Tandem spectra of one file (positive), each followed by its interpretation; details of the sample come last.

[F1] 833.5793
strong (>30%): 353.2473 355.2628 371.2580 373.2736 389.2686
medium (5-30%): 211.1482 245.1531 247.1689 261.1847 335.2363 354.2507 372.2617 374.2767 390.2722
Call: No confident match or formula. RT 3.9 min.

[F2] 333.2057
strong (>30%): 58.0656 91.0542 [C7H7+] 242.2119 269.1894 [C19H25O+] 287.2000 [C19H27O2+] 333.2054 [C20H29O4+ (precursor)]
medium (5-30%): 107.0855 [C8H11+] 109.1012 [C8H13+] 133.1014 [C10H13+] 159.1169 [C12H15+] 241.1948 [C18H25+] 251.1792 [C19H23+] 270.1929 315.1945 [C20H27O3+]
Call: Ion C20H29O4+, likely [M+H]+ of C20H28O4; structure open. Estimated probability 0.84. RT 3.9 min.

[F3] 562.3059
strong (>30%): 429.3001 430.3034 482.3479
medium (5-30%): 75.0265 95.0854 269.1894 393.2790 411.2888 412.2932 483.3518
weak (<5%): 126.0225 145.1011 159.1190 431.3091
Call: Best ion formula, uncertain: C27H48NO9S+. This scan alone may not settle the call. RT 3.9 min.

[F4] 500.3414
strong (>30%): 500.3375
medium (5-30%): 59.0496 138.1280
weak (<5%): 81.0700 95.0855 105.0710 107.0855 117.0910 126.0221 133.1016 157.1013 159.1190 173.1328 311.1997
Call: Small ions: 173.1328 C13H17+, 157.1013 C12H13+, 138.1280 C9H16N+, 133.1016 C10H13+, 107.0855 C8H11+, 105.0710 C8H9+, 95.0855 C7H11+, 81.0700 C6H9+, 59.0496 C3H7O+. RT 3.9 min.

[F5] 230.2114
strong (>30%): 57.0703 [C4H9+] 69.0701 [C5H9+] 72.0810 [C4H10N+] 81.0700 [C6H9+] 83.0856 [C6H11+] 95.0855 [C7H11+] 97.1012 [C7H13+] 107.0857 [C8H11+] 121.1012 [C9H13+] 135.1168 [C10H15+] 177.1639 [C13H21+] 195.1745 [C13H23O+] 204.1022 212.2012 [C13H26NO+]
Call: Ion C13H28NO2+, likely [M+H]+ of C13H27NO2; structure open. Estimated probability 0.80. RT 3.9 min.
Chance of each structure for C13H27NO2 [M+H]+: NC(=O)CCCCCCCCCCCCO (in silico), p=0.07 | 13-amino-tridecanoic acid, NCCCCCCCCCCCCC(=O)O, p=0.05 | 12-aminotridecanoic acid, CC(N)CCCCCCCCCCC(=O)O, p=0.05 | something else, p=0.83

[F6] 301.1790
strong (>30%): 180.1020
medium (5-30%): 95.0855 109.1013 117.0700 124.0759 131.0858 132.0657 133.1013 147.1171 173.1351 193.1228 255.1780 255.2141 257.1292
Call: Composition C19H25O3+; not identified further. This scan alone may not settle the call. Much of the strong signal is not assigned to this ion. RT 3.9 min.

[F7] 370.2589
strong (>30%): 81.0700 [C6H9+] 123.1169 [C9H15+] 157.1012 [C12H13+] 159.1168 [C12H15+] 201.1640 [C15H21+] 211.1483 228.0476 253.1946 [C19H25+] 271.2049 [C19H27O+] 299.1996 [C20H27O2+] 317.2166 353.2473
medium (5-30%): 95.0855 [C7H11+] 197.1327 [C15H17+]
Call: Ion C20H36NO5+, likely [M+NH4]+ of C20H32O5; structure open. Estimated probability 0.92. RT 4.0 min.

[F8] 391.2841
strong (>30%): 159.1167 [C12H15+] 355.2629 [C24H35O2+] 356.2664
medium (5-30%): 81.0700 [C6H9+] 133.1013 [C10H13+] 135.1170 [C10H15+] 145.1012 [C11H13+] 147.1169 [C11H15+] 161.1324 [C12H17+] 173.1325 [C13H17+] 199.1483 [C15H19+] 213.1637 [C16H21+] 337.2519 [C24H33O+] 373.2737 [C24H37O3+]
Call: [M+H-H2O]+ of C24H40O5; probably cholic acid, CC(CCC(=O)O)C1CCC2C3C(O)CC4CC(O)CCC4(C)C3CC(O)C12C or a near isomer. Estimated probability 0.74. RT 4.0 min.
Chance of each structure: cholic acid, CC(CCC(=O)O)C1CCC2C3C(O)CC4CC(O)CCC4(C)C3CC(O)C12C as [M+H-H2O]+, p=0.35 | CC(CCC(=O)O)C1CCC2C3CCC4CC(O)CCC4(C)C34OC4CC12C as [M+H]+, p=0.04 | 3beta-Hydroxy-11-oxo-5beta-cholan-24-oic Acid, CC(CCC(=O)O)C1CCC2C3CCC4CC(O)CCC4(C)C3C(=O)CC12C as [M+H]+, p=0.04 | CC(CCC(=O)O)C1CCC2C3C(O)CC4CC(O)CCC4(C)C3C(O)CC12C as [M+H-H2O]+, p=0.04 | 3alpha,12alpha,15alpha-Trihydroxy-5beta-cholan-24-oic Acid, CC(CCC(=O)O)C1CC(O)C2C3CCC4CC(O)CCC4(C)C3CC(O)C12C as [M+H-H2O]+, p=0.04 | something else, p=0.49

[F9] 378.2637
strong (>30%): 269.1895 [C19H25O+] 297.1841 [C20H25O2+] 315.1950 [C20H27O3+]
medium (5-30%): 81.0699 [C6H9+] 126.0221 195.1168 [C15H15+] 211.1483 251.1794 [C19H23+] 270.1927 298.1876 316.1983 341.2470
weak (<5%): 95.0855 [C7H11+] 297.1522
Call: Ion C22H36NO4+, likely [M+NH4]+ of C22H32O4; structure open. Class: Prenol lipids. Estimated probability 0.88. RT 4.0 min.

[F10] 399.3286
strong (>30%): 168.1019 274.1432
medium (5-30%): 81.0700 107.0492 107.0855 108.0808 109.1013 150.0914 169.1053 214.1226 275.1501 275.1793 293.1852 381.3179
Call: Composition C27H43O2+; not identified further. This scan alone may not settle the call. Much of the strong signal is not assigned to this ion. RT 4.0 min.

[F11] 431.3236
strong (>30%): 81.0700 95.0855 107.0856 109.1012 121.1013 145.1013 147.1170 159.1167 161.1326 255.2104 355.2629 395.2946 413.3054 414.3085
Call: Small ions: 161.1326 C12H17+, 159.1167 C12H15+, 147.1170 C11H15+, 145.1013 C11H13+, 121.1013 C9H13+, 109.1012 C8H13+, 107.0856 C8H11+, 95.0855 C7H11+, 81.0700 C6H9+. RT 4.0 min.

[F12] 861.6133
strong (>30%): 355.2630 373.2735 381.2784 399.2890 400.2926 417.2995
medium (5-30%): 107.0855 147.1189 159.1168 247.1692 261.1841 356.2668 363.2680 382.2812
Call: Small ions: 159.1168 C12H15+, 107.0855 C8H11+. RT 4.0 min.

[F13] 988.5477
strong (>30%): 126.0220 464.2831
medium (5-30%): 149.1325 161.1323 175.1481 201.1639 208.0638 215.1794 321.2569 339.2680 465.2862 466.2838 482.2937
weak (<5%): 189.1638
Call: Small ions: 161.1323 C12H17+, 149.1325 C11H17+. RT 4.0 min.

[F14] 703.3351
strong (>30%): 290.1013 [C15H16NO5+] 292.1169 [C15H18NO5+] 343.1649 [C19H23N2O4+] 381.1444 [C21H21N2O5+] 411.1534 453.1657 [C24H25N2O7+] 454.1723 455.1802 578.2491 [C31H36N3O8+] 579.2538
medium (5-30%): 382.1489 580.2647 [C31H38N3O8+] 591.3191 [C33H43N4O6+] 703.3320 [C38H47N4O9+ (precursor)]
Call: Ion C38H47N4O9+, likely [M+H]+ of C38H46N4O9; structure open. Estimated probability 0.76. RT 4.1 min.

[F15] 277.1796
strong (>30%): 121.1012 [C9H13+] 123.0804 [C8H11O+] 231.1742 [C16H23O+] 277.1792 [C17H25O3+ (precursor)]
medium (5-30%): 81.0700 [C6H9+] 91.0541 [C7H7+] 95.0854 [C7H11+] 105.0699 [C8H9+] 109.0648 [C7H9O+] 117.0699 [C9H9+] 165.0909 [C10H13O2+] 173.1326 [C13H17+] 213.1637 [C16H21+] 233.1322
Call: Tentatively 13-Keto-8(14)-Podocarpen-18-oic acid, CC1(C(=O)O)CCCC2(C)C3CCC(=O)C=C3CCC12 (C17H24O3, [M+H]+). Estimated probability 0.59. RT 4.1 min.
Chance of each structure for C17H24O3 [M+H]+: 13-Keto-8(14)-Podocarpen-18-oic acid, CC1(C(=O)O)CCCC2(C)C3CCC(=O)C=C3CCC12, p=0.59 | CC1(C(=O)O)CCC2C(CCC3=CC(=O)CCC32C)C1, p=0.04 | CC(C)=C1CC(C)(C(=O)O)C23CCCC12CC(=O)CC3, p=0.03 | something else, p=0.34

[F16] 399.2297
strong (>30%): 168.1019 [C9H14NO2+] 274.1431 [C16H20NO3+]
medium (5-30%): 81.0700 [C6H9+] 95.0855 [C7H11+] 107.0492 [C7H7O+] 107.0867 108.0810 [C7H10N+] 109.1013 [C8H13+] 121.1013 [C9H13+] 150.0934 214.1230 [C14H16NO+] 275.1796 [C21H23+] 293.1854 [C16H25N2O3+] 399.2293 [C23H31N2O4+ (precursor)]
Call: Best ion formula, uncertain: C23H31N2O4+. This scan alone may not settle the call. Estimated probability 0.69. RT 4.1 min.

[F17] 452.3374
strong (>30%): 81.0701 [C6H9+] 95.0856 [C7H11+] 105.0711 107.0855 [C8H11+] 109.1012 [C8H13+] 119.0857 [C9H11+] 121.1013 [C9H13+] 126.0222 133.1014 [C10H13+] 159.1169 [C12H15+] 165.0909 [C10H13O2+] 353.2470 [C24H33O2+] 371.2592 [C24H35O3+] 389.2688 [C24H37O4+]
Call: Best ion formula, uncertain: C26H46NO5+. Estimated probability 0.76. RT 4.1 min.

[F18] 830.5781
strong (>30%): 353.2472 [C24H33O2+] 371.2579 [C24H35O3+] 389.2684 [C24H37O4+] 407.2791 [C24H39O5+]
medium (5-30%): 325.2518 [C23H33O+] 335.2361 [C24H31O+] 354.2507 355.2624 [C24H35O2+] 372.2614 373.2720 [C24H37O3+] 390.2718 408.2824 424.3055 [C24H42NO5+]
weak (<5%): 213.1636 [C16H21+]
Call: [2M+NH4]+ of C24H38O5; probably 3-Dehydrocholic acid, CC(CCC(=O)O)C1CCC2C3C(O)CC4CC(=O)CCC4(C)C3CC(O)C12C or a near isomer. Another ion of the same compound would help confirm this. Estimated probability 0.77. RT 4.1 min.

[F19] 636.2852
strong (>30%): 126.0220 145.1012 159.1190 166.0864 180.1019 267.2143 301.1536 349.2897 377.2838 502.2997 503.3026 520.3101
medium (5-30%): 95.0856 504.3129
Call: Small ions: 145.1012 C11H13+, 95.0856 C7H11+. RT 4.1 min.

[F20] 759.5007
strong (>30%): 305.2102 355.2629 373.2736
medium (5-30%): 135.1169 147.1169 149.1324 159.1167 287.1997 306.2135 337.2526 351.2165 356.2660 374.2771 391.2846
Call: Small ions: 159.1167 C12H15+, 149.1324 C11H17+, 147.1169 C11H15+, 135.1169 C10H15+. RT 4.1 min.

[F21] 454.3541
strong (>30%): 81.0700 [C6H9+] 93.0699 [C7H9+] 95.0865 [C7H11+] 107.0854 [C8H11+] 109.1024 119.0860 [C9H11+] 121.1010 [C9H13+] 126.0221 133.1017 [C10H13+] 135.1186 145.1031 147.1169 [C11H15+] 159.1169 [C12H15+] 165.0910 [C10H13O2+]
Call: Ion C26H48NO5+, likely [M+NH4]+ of C26H44O5; structure open. Estimated probability 0.87. RT 4.1 min.

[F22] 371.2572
strong (>30%): 147.1167 [C11H15+] 159.1165 [C12H15+] 161.1321 [C12H17+] 355.2625
medium (5-30%): 81.0698 [C6H9+] 95.0853 [C7H11+] 105.0697 [C8H9+] 109.1011 [C8H13+] 133.1011 [C10H13+] 135.1167 [C10H15+] 145.1011 [C11H13+] 149.1323 [C11H17+] 173.1323 [C13H17+] 337.2515
Call: Composition C24H35O3+; not identified further. Estimated probability 0.96. RT 4.2 min.
Chance of each structure for C24H38O5 [M+H-2H2O]+: CC(CCC(=O)O)C1CCC2C3C(O)C(=O)C4CC(O)CCC4(C)C3CCC12C, p=0.10 | something else, p=0.90

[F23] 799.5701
strong (>30%): 355.2629 [C24H35O2+] 373.2735 [C24H37O3+]
medium (5-30%): 133.1013 [C10H13+] 145.1012 [C11H13+] 147.1168 [C11H15+] 159.1168 [C12H15+] 161.1324 [C12H17+] 173.1326 [C13H17+] 199.1484 [C15H19+] 213.1637 [C16H21+] 337.2519 [C24H33O+] 356.2664 374.2766 391.2843 [C24H39O4+]
Call: Best ion formula, uncertain: C48H79O9+. Another ion of the same compound would help confirm this. Estimated probability 0.51. RT 4.2 min.

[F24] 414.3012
strong (>30%): 81.0700 [C6H9+] 95.0855 [C7H11+] 107.0855 [C8H11+] 119.0856 [C9H11+] 133.1012 [C10H13+] 135.1169 [C10H15+] 145.1013 [C11H13+] 147.1171 [C11H15+] 159.1167 [C12H15+] 161.1324 [C12H17+] 230.1205 355.2630 [C24H35O2+] 356.2670
medium (5-30%): 173.1328 [C13H17+]
Call: [M+H-2H2O]+ of C26H43NO5; a weak lead is Glycoursodeoxycholic acid, CC(CCC(=O)NCC(=O)O)C1CCC2C3C(O)CC4CC(O)CCC4(C)C3CCC12C or something close to it. Estimated probability 0.68. RT 4.2 min.
Chance of each structure: Glycoursodeoxycholic acid, CC(CCC(=O)NCC(=O)O)C1CCC2C3C(O)CC4CC(O)CCC4(C)C3CCC12C as [M+H-2H2O]+, p=0.20 | Glycohyodeoxycholic acid, CC(CCC(=O)NCC(=O)O)C1CCC2C3CC(O)C4CC(O)CCC4(C)C3CCC12C as [M+H-2H2O]+, p=0.08 | CC(CCC(=O)O)C1CCC2C3C(O)CC4CC(OC(=O)CN)CCC4(C)C3CCC12C as [M+H-2H2O]+, p=0.07 | CC(CCC(=O)NCC(=O)O)C1CCC2C3CC=C4CC(O)CCC4(C)C3CCC12C as [M+H-H2O]+, p=0.04 | something else, p=0.61

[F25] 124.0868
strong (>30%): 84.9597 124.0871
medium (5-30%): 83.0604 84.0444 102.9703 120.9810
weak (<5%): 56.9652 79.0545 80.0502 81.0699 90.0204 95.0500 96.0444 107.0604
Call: Best ion formula, uncertain: C6H10N3+. RT 4.2 min.

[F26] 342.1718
strong (>30%): 81.0700 [C6H9+] 95.0854 [C7H11+] 107.0854 [C8H11+] 109.1012 [C8H13+] 126.0220 [C2H8NO3S+] 147.1170 [C11H15+] 161.1323 [C12H17+] 189.1639 [C14H21+] 342.1728 [C17H28NO4S+ (precursor)]
medium (5-30%): 93.0699 [C7H9+] 121.1014 [C9H13+] 133.1014 [C10H13+] 135.1171 [C10H15+] 149.1344
Call: Best ion formula, uncertain: C17H28NO4S+. Estimated probability 0.77. RT 4.2 min.

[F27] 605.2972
strong (>30%): 166.0863 [C9H12NO2+] 289.1539 [C16H21N2O3+]
medium (5-30%): 148.0758 [C9H10NO+] 167.0899 168.1023 [C9H14NO2+] 180.1046 229.1332 [C14H17N2O+] 271.1442 [C16H19N2O2+] 273.1278 [C20H17O+] 273.1638 [C21H21+] 290.1573 291.1693 [C16H23N2O3+] 299.1388 [C17H19N2O3+] 468.2119 [C25H30N3O6+]
Call: Ion C33H41N4O7+, likely [M+H]+ of C33H40N4O7; structure open. Estimated probability 0.73. RT 4.2 min.

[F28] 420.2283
strong (>30%): 130.0653 [C9H8N+] 166.0863 [C9H12NO2+] 295.1432 [C18H19N2O2+]
medium (5-30%): 167.0899 180.1019 [C10H14NO2+] 291.1695 [C16H23N2O3+] 296.1465 303.1694 [C17H23N2O3+]
weak (<5%): 124.0757 131.0688 292.1729 387.2534
Call: Best ion formula, uncertain: C25H30N3O3+. Estimated probability 0.61. RT 4.2 min.

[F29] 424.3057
strong (>30%): 335.2362 [C24H31O+] 353.2472 [C24H33O2+] 371.2579 [C24H35O3+] 372.2613 389.2688 [C24H37O4+]
medium (5-30%): 95.0855 [C7H11+] 107.0855 [C8H11+] 145.1013 [C11H13+] 147.1169 [C11H15+] 159.1167 [C12H15+] 354.2505 355.2622 373.2729 390.2718
Call: [M+NH4]+ of C24H38O5; probably CC(CCC(=O)O)C1CCC2C3C(=O)C(O)C4CC(O)CCC4(C)C3CCC12C or a near isomer. Estimated probability 0.73. RT 4.3 min.
Chance of each structure for C24H38O5 [M+NH4]+: CC(CCC(=O)O)C1CCC2C3C(=O)C(O)C4CC(O)CCC4(C)C3CCC12C, p=0.14 | something else, p=0.86

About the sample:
Species: Mus musculus
Mass spectrometer: Q-Exactive
Preparation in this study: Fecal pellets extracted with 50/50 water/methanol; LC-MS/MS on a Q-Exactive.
Run details: setting: In chamber; genotype: LDLR knockout; dose: 6 weeks; latitude and longitude as deposited: 32.84 N, 117.26 W; extract: 50/50 water/methanol; time: collection 12; medium: high-fat diet; treatment: intermittent hypoxia (IHH); cage: 5; material: feces
Dataset: Mouse Fecal Metabolites
Tags: Mouse, Fecal, Feces
MassIVE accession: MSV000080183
